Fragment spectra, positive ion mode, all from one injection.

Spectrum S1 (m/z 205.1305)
	178.1191 | 443 [C9H17NNaO+ (HCN lost)]
	179.0996 | 47
	179.1221 | 84
	187.0018 | 76
	196.1303 | 61
	205.1298 | 999 [C10H18N2NaO+ precursor]
Best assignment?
Tentative composition C10H18N2NaO+. Elutes at 2.9 min.

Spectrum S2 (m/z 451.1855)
	204.1009 | 183 [C12H14NO2+]
	254.1032 | 97 [C15H14N2O2+•]
	257.0891 | 84 [C11H15NO6+•]
	285.0869 | 68 [C15H13N2O4+]
	300.1068 | 158
	359.1142 | 80 [C22H17NO4+•]
	361.0948 | 141 [C21H15NO5+•]
	362.1016 | 232 [C21H16NO5+ (C4H11NO lost)]
	363.1012 | 85
	376.1159 | 128 [C22H18NO5+ (C3H9NO lost)]
	377.1248 | 277 [C22H19NO5+•]
	378.1184 | 78 [C21H18N2O5+•]
	388.1149 | 75 [C23H18NO5+ (C2H9NO lost)]
	390.0957 | 204
	391.1032 | 68 [C22H17NO6+•]
	420.1444 | 239 [C24H22NO6+ (CH5N lost)]
	421.1447 | 75
	451.1855 | 999 [C25H27N2O6+ precursor]
Best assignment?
Tentative composition C25H27N2O6+. Elutes at 2.9 min.

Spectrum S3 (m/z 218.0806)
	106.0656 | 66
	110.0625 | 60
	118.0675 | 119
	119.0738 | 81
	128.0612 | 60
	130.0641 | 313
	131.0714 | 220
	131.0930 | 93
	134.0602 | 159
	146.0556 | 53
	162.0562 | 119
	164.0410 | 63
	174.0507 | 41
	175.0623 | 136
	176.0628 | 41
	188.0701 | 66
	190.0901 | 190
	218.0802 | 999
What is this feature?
The ion is C12H12NO3+. Elutes at 3.0 min.

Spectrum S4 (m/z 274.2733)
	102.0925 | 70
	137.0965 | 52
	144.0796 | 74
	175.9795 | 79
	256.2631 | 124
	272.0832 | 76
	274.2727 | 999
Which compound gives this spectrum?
The ion is C16H36NO2+. Elutes at 3.3 min.

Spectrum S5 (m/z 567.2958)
	160.9249 | 21
	279.1914 | 22
	407.2161 | 71
	408.2208 | 31
	421.2377 | 175 [C28H29N4+]
	422.2473 | 36 [C30H32NO+]
	423.2397 | 27
	435.2551 | 23
	436.2613 | 26 [C31H34NO+]
	463.2875 | 33 [C33H37NO+•]
	479.2484 | 150
	480.2481 | 45 [C30H32N4O2+•]
	481.2585 | 23 [C30H33N4O2+ (C4H6O2 lost)]
	493.2581 | 29 [C31H33N4O2+ (C3H6O2 lost)]
	494.2654 | 122 [C33H36NO3+ (CH3N3O lost)]
	495.2706 | 51
	539.2623 | 25 [C32H35N4O4+ (C2H4 lost)]
	567.2962 | 999 [C34H39N4O4+ precursor]
Best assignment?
C34H39N4O4+; most likely C34H38N4O4 as [M+H]+. No structure assigned. Class: Tetrapyrroles and derivatives. Elutes at 6.6 min.

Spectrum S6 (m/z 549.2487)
	255.1068 | 46 [C10H15N4O4+]
	420.2333 | 81
	421.2339 | 135
	422.2387 | 43
	433.1997 | 134 [C28H25N4O+]
	434.2064 | 50 [C25H28N3O4+]
	447.2170 | 140 [C29H27N4O+]
	449.2289 | 79
	461.1965 | 100 [C29H25N4O2+ (C4H8O2 lost)]
	475.2138 | 86
	478.2321 | 50
	493.2576 | 144 [C31H33N4O2+ (C2O2 lost)]
	494.2637 | 107
	503.2411 | 40 [C32H31N4O2+ (CH2O2 lost)]
	521.2512 | 363 [C32H33N4O3+ (CO lost)]
	522.2567 | 144
	524.2484 | 32
	549.2484 | 999 [C33H33N4O4+ precursor]
What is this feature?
Tentative composition C33H33N4O4+. Elutes at 7.3 min.

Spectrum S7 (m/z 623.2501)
	447.2461 | 43
	477.2261 | 244
	478.2282 | 102
	491.2078 | 744 [C30H27N4O3+]
	492.2114 | 304
	493.2229 | 51
	501.2282 | 108
	502.2346 | 85
	505.2242 | 51 [C31H29N4O3+]
	536.2411 | 595 [C34H34NO5+ (CHN3O2 lost)]
	537.2454 | 243
	538.2463 | 67
	551.2643 | 45 [C33H35N4O4+ (C2O3 lost)]
	561.2469 | 152 [C34H33N4O4+ (CH2O3 lost)]
	562.2552 | 60
	563.2294 | 138 [C33H31N4O5+ (C2H4O2 lost)]
	564.2311 | 66
	623.2498 | 999 [C35H35N4O7+ precursor]
What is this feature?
Tentative composition C35H35N4O7+. Elutes at 7.6 min.
Chance of each structure for C35H34N4O7 [M+H]+: C=CC1=C(C)C2=NC1=CC1=NC(=CC3=NC4=C(C5=NC(=C2)C(C)C5CCC(=O)O)C(O)(C(=O)OC)OC(=O)C4=C3C)C(CC)=C1C (in silico) 12% | something else 88%

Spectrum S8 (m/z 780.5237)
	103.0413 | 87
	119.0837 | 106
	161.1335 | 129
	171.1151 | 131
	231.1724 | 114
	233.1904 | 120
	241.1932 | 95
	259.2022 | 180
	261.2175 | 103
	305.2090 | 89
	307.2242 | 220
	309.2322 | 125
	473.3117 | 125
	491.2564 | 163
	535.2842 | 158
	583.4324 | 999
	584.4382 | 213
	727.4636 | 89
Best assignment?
No annotation. Elutes at 7.9 min.

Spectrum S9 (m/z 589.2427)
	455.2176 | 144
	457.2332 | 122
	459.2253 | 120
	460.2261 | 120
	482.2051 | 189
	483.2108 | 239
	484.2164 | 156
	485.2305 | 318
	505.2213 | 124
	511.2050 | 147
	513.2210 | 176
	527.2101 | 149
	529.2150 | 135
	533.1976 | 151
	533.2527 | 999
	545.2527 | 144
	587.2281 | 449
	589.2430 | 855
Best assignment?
C35H33N4O5+; most likely C35H32N4O5 as [M+H]+. No structure assigned. Elutes at 8.2 min.

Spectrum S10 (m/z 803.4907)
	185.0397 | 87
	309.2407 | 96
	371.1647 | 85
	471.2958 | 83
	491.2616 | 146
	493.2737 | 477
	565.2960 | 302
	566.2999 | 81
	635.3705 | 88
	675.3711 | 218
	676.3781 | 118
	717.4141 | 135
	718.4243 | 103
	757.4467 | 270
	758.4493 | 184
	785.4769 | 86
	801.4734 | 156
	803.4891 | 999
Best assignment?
Precursor loses H2O to 785.4769, C2H6O to 757.4467. Elutes at 8.4 min.

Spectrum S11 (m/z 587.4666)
	109.1019 | 65
	131.0845 | 52 [C10H11+]
	133.1001 | 88 [C10H13+]
	135.1148 | 60
	145.0997 | 54
	149.1301 | 74
	159.1177 | 72
	177.1643 | 52
	187.1473 | 54 [C14H19+]
	233.1889 | 79 [C16H25O+]
	309.2398 | 216 [C19H33O3+]
	311.2574 | 55 [C19H35O3+]
	335.2566 | 198 [C21H35O3+]
	337.2731 | 60 [C21H37O3+]
	495.4156 | 68 [C34H55O2+ (C3H8O3 lost)]
	569.4580 | 135
	570.4554 | 91
	587.4653 | 999 [C37H63O5+ precursor]
What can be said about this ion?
Tentative composition C37H63O5+. Elutes at 9.1 min.

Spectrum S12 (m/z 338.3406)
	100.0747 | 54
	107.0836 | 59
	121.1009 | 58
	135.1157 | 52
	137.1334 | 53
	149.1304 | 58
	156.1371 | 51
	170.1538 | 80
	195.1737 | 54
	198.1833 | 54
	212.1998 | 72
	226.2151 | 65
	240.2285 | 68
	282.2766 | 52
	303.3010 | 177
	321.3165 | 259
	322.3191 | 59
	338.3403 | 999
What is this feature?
The ion is C22H44NO+. Elutes at 9.4 min.

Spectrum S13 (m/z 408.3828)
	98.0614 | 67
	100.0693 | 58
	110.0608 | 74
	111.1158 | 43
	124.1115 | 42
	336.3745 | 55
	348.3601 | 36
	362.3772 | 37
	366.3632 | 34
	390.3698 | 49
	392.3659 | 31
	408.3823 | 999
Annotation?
Tentative composition C26H50NO2+. Elutes at 9.7 min.

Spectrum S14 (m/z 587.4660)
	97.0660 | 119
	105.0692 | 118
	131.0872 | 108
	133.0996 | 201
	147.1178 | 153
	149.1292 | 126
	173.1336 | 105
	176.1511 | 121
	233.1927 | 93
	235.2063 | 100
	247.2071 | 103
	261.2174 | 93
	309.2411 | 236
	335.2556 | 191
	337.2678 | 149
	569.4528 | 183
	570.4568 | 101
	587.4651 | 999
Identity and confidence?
Tentative composition C37H63O5+. Elutes at 9.9 min.

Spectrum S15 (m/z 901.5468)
	535.2280 | 236 [C29H33N3O7+•]
	545.2180 | 503 [C33H29N4O4+]
	562.2202 | 154 [C35H32NO6+]
	563.2265 | 448 [C33H31N4O5+]
	565.2325 | 150 [C34H33N2O6+]
	573.2075 | 181
	574.2115 | 201
	593.2390 | 146 [C34H33N4O6+]
	595.2546 | 183 [C34H35N4O6+]
	605.2367 | 999 [C35H33N4O6+]
	606.2413 | 417
	607.2431 | 262
	621.2329 | 168 [C35H33N4O7+]
	622.2419 | 168 [C35H34N4O7+•]
	623.2473 | 948 [C35H35N4O7+]
	624.2450 | 428
	625.2588 | 165
	901.5447 | 770 [C55H73N4O7+ precursor]
What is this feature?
C55H73N4O7+; most likely C55H72N4O7 as [M+H]+. No structure assigned. Elutes at 10.0 min.
Chance of each structure for C55H72N4O7 [M+H]+: C=Cc1c(C)c2cc3nc(c4c5[nH]c(cc6nc(cc1[nH]2)C(C=O)=C6CC)c(C)c5C(=O)C4(O)C(=O)OC)C(CCC(=O)OCC=C(C)CCCC(C)CCCC(C)CCCC(C)C)C3C 30% | something else 70%

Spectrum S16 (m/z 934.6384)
	261.2197 | 403 [C18H29O+]
	313.2727 | 961 [C19H37O3+]
	314.2738 | 234
	335.2542 | 914
	336.2555 | 318
	415.1733 | 602 [C23H27O7+]
	416.1786 | 286
	471.2395 | 745 [C30H33NO4+•]
	527.3003 | 999 [C31H43O7+]
	528.3027 | 336
	573.4849 | 365 [C37H65O4+]
	583.3613 | 231 [C35H51O7+]
	591.4970 | 593 [C37H67O5+]
	592.5024 | 324 [C37H68O5+•]
	675.3502 | 222
	749.4263 | 327 [C44H61O10+]
	750.4251 | 234
	934.6390 | 523 [C56H88NO10+ precursor]
Identity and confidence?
Tentative composition C56H88NO10+. Elutes at 10.1 min.

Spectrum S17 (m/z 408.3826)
	98.0594 | 75 [C5H8NO+]
	110.0598 | 100 [C6H8NO+]
	114.0537 | 71 [C5H8NO2+]
	125.0591 | 64 [C7H9O2+]
	142.0819 | 61
	380.3909 | 72
	390.3721 | 71 [C26H48NO+ (H2O lost)]
	391.3719 | 37
	408.3835 | 999 [C26H50NO2+ precursor]
Annotation?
Tentative composition C26H50NO2+. Elutes at 10.3 min.
Chance of each structure for C26H49NO2 [M+H]+: 1-docosylpyrrole-2,5-diol, CCCCCCCCCCCCCCCCCCCCCCn1c(O)ccc1O 23% | something else 77%

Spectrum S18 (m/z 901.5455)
	406.1909 | 109 [C27H24N3O+]
	545.2165 | 450 [C33H29N4O4+]
	546.2206 | 205
	562.2151 | 122
	563.2234 | 308
	564.2355 | 132 [C35H34NO6+]
	573.1382 | 101
	573.2103 | 235 [C34H29N4O5+]
	574.2196 | 121 [C36H32NO6+]
	595.2521 | 151 [C34H35N4O6+]
	605.2372 | 999 [C35H33N4O6+]
	606.2402 | 524
	607.2488 | 101
	623.2481 | 503 [C35H35N4O7+]
	624.2524 | 337 [C35H36N4O7+•]
	883.5372 | 145 [C55H71N4O6+ (H2O lost)]
	884.5364 | 101
	901.5445 | 645 [C55H73N4O7+ precursor]
Annotation?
C55H73N4O7+; most likely C55H72N4O7 as [M+H]+. No structure assigned. Elutes at 10.5 min.
Chance of each structure for C55H72N4O7 [M+H]+: C=Cc1c(C)c2cc3nc(c4c5[nH]c(cc6nc(cc1[nH]2)C(C=O)=C6CC)c(C)c5C(=O)C4(O)C(=O)OC)C(CCC(=O)OCC=C(C)CCCC(C)CCCC(C)CCCC(C)C)C3C 31% | something else 69%

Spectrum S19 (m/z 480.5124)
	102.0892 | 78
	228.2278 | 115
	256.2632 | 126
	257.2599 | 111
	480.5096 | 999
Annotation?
The ion is C32H66NO+. A better scan would help confirm this. Elutes at 10.6 min.

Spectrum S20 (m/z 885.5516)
	519.2411 | 71
	531.2340 | 67
	545.2232 | 56
	547.1351 | 46
	547.1799 | 42
	547.2324 | 796 [C33H31N4O4+]
	548.2318 | 567 [C34H32N2O5+•]
	549.2413 | 120
	575.2255 | 65 [C34H31N4O5+]
	579.2572 | 176 [C34H35N4O5+]
	605.2500 | 46
	606.2460 | 599 [C35H34N4O6+•]
	607.2529 | 999 [C35H35N4O6+]
	608.1916 | 46
	608.2590 | 426
	609.2599 | 115
	857.5648 | 49
	885.5533 | 561 [C55H73N4O6+ precursor]
Best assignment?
C55H73N4O6+; most likely C55H72N4O6 as [M+H]+. No structure assigned. Class: Tetrapyrroles and derivatives. Elutes at 10.6 min.
Chance of each structure for C55H72N4O6 [M+H]+: C=CC1=C(C)C2=NC1=CC1=NC(=C(CC)C1=CO)C=c1[nH]c3c(c1C)C(=O)C(C(=O)OC)C=3C1=NC(=C2)C(C)C1CCC(=O)OCC=C(C)CCCC(C)CCCC(C)CCCC(C)C 30% | C=CC1=C(C)C2=NC1=CC1=NC(=CC3=NC4=C(C5=NC(=C2)C(C)C5CCC(=O)OCC=C(C)CCCC(C)CCCC(C)CCCC(C)C)C(O)(C(=O)OC)C(=O)C4=C3C)C(CC)=C1C 7% | C=CC1=C2C=C3N=C(C=c4[nH]c5c(c4C)C(=O)C(C(=O)OC)C=5C4=NC(=CC(=N2)C1=CO)C(C)C4CCC(=O)OCC=C(C)CCCC(C)CCCC(C)CCCC(C)C)C(CC)=C3C 4% | something else 59%

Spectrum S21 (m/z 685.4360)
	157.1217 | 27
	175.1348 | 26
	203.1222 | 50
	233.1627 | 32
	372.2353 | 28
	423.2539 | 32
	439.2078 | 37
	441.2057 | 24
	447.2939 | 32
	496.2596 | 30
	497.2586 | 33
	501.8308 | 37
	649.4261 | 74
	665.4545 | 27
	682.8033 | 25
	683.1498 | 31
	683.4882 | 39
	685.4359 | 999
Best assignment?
Tentative composition C42H63NaO4P+. This ion alone may not settle the call. Elutes at 11.7 min.

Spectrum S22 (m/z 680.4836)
	383.1432 | 77
	439.2045 | 475
	440.1995 | 103 [C25H31NO4P+]
	441.2181 | 44 [C26H34O4P+]
	495.2663 | 999 [C30H40O4P+]
	496.2657 | 298
	497.2722 | 52
	551.3275 | 378 [C34H48O4P+]
	552.3345 | 129 [C34H49O4P+•]
	553.3341 | 45
	607.3920 | 83 [C38H56O4P+ (C4H11N lost)]
	608.3887 | 44
	663.4524 | 736 [C42H64O4P+ (NH3 lost)]
	663.6779 | 60
	664.4557 | 470 [C42H65O4P+•]
	665.4603 | 138
	677.4122 | 44
	678.4050 | 47
Annotation?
[M+NH4]+ of C42H63O4P; probably Tris(2,4-di-tert-butylphenyl)phosphate, CC(C)(C)c1ccc(OP(=O)(Oc2ccc(C(C)(C)C)cc2C(C)(C)C)Oc2ccc(C(C)(C)C)cc2C(C)(C)C)c(C(C)(C)C)c1 or a near isomer. Elutes at 11.7 min.
Chance of each structure for C42H63O4P [M+NH4]+: Tris(2,4-di-tert-butylphenyl)phosphate, CC(C)(C)c1ccc(OP(=O)(Oc2ccc(C(C)(C)C)cc2C(C)(C)C)Oc2ccc(C(C)(C)C)cc2C(C)(C)C)c(C(C)(C)C)c1 49% | tris(3,5-ditert-butylphenyl) phosphate, CC(C)(C)c1cc(OP(=O)(Oc2cc(C(C)(C)C)cc(C(C)(C)C)c2)Oc2cc(C(C)(C)C)cc(C(C)(C)C)c2)cc(C(C)(C)C)c1 7% | something else 44%

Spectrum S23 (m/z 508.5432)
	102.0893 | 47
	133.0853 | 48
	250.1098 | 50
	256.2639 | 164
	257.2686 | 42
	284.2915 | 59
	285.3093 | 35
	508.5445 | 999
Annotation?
Tentatively N-octadecylhexadecanamide, CCCCCCCCCCCCCCCCCCNC(=O)CCCCCCCCCCCCCCC or a related isomer (C34H69NO, [M+H]+). Elutes at 12.4 min.

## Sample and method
Species: Alcyonacea (coral)
Instrument: maXis 4G
Preparation in this study: Extracts analysed on a maXis 4G Q-TOF mass spectrometer.
Method: maXis 4G, LC-MS/MS
Material: coral extract
Study: SIO coral
Accession: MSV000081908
